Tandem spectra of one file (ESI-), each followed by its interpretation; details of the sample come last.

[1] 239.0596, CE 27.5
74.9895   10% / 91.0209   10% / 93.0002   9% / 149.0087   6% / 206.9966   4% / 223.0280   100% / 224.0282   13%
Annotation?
Formula candidates: C8H15O6S- (35% of fragment height). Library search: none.

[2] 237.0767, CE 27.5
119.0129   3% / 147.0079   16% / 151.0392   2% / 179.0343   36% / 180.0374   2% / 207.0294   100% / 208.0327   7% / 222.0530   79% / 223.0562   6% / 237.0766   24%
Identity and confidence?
[M-H]- of C12H14O5; probably Methyl sinapate, COC(=O)C=Cc1cc(OC)c(O)c(OC)c1 or a near isomer.
Structure candidates for C12H14O5 [M-H]-, most likely first: Methyl sinapate, COC(=O)C=Cc1cc(OC)c(O)c(OC)c1: 0.35; other: 0.65
Peak formulas, by exact mass: 179.0343 C9H7O4- (C3H6O lost); 207.0294 C10H7O5- (C2H6 lost); 222.0530 C11H10O5-•; 237.0766 C12H13O5- (precursor)

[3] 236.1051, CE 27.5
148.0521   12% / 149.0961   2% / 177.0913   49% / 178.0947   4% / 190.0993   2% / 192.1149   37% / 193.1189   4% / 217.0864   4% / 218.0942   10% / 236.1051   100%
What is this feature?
Precursor loses H2O to 218.0942, CO2 to 192.1149. No formula scored well. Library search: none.

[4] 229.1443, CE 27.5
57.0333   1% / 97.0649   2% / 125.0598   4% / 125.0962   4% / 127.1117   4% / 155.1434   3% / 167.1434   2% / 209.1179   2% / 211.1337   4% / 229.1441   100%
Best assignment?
Precursor loses H2O to 211.1337, C2H2O3 to 155.1434. No formula scored well. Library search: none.

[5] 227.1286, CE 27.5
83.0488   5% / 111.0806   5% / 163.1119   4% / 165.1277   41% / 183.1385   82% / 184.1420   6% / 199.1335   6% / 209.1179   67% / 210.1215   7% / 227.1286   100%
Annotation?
Ion formula probably C12H19O4-. This spectrum alone may not be enough to confirm it.
Peak formulas, by exact mass: 111.0806 C7H11O-; 165.1277 C11H17O- (CH2O3 lost); 183.1385 C11H19O2- (CO2 lost); 199.1335 C11H19O3- (CO lost); 209.1179 C12H17O3- (H2O lost); 227.1286 C12H19O4- (precursor)

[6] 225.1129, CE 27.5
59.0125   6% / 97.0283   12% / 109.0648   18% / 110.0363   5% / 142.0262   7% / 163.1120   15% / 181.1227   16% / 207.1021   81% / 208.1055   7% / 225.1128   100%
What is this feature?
Ion formula probably C12H17O4-. This spectrum alone may not be enough to confirm it.
Peak formulas, by exact mass: 181.1227 C11H17O2- (CO2 lost); 207.1021 C12H15O3- (H2O lost); 225.1128 C12H17O4- (precursor)

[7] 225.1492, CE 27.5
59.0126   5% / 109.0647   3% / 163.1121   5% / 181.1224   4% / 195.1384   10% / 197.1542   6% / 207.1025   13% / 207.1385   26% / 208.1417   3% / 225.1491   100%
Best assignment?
Tentatively the lipid FA 13:2;O (C13H22O3, [M-H]-).
Peak formulas, by exact mass: 163.1121 C11H15O- (C2H6O2 lost); 195.1384 C12H19O2- (CH2O lost); 197.1542 C12H21O2- (CO lost); 207.1385 C13H19O2- (H2O lost); 225.1491 C13H21O3- (precursor)

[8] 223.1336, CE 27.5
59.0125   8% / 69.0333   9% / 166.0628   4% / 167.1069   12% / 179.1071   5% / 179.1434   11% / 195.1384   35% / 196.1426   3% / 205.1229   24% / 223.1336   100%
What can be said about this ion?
Precursor loses H2O to 205.1229, CO to 195.1384, CO2 to 179.1434. No formula scored well. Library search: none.

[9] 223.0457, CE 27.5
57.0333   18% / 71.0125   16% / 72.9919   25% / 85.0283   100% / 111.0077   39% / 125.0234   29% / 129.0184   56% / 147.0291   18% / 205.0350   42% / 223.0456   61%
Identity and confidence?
Ion formula probably C7H11O8-. This spectrum alone may not be enough to confirm it.

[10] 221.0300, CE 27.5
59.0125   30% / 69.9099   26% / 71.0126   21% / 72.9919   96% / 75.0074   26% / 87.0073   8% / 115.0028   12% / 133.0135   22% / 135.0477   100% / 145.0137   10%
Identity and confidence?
Likely formula C7H10O8 ([M-H]-, ion C7H9O8-).

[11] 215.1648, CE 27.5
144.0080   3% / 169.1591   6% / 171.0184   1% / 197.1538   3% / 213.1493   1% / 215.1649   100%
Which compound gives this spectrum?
Precursor loses H2O to 197.1538, CH2O2 to 169.1591. No formula scored well. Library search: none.

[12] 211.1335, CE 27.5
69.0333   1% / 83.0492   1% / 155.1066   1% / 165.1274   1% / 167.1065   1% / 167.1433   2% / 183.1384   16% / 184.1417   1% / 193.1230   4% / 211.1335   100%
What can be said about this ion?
Precursor loses H2O to 193.1230, CO to 183.1384, CO2 to 167.1433. No formula scored well. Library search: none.

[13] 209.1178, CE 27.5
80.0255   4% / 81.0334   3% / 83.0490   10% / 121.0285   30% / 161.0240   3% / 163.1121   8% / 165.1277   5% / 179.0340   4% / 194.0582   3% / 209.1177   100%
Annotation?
Precursor loses CO2 to 165.1277, CH2O2 to 163.1121. No formula scored well. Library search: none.

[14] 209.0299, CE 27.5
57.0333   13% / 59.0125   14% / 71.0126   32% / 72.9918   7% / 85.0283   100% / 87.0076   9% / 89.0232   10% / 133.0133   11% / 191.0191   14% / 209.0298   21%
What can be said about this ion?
Ion formula probably C6H9O8-. This spectrum alone may not be enough to confirm it.

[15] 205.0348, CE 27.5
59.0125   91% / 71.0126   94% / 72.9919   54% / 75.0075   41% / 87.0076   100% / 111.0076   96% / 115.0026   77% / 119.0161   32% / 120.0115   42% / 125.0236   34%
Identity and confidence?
Ion formula probably C7H9O7-. This spectrum alone may not be enough to confirm it.

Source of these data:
Source given for the study: Albizia julibrissin
Instrument: Q Exactive
Dataset: Reference metabolome of Albizia julibrissin, several tissues, redundant spectra removed
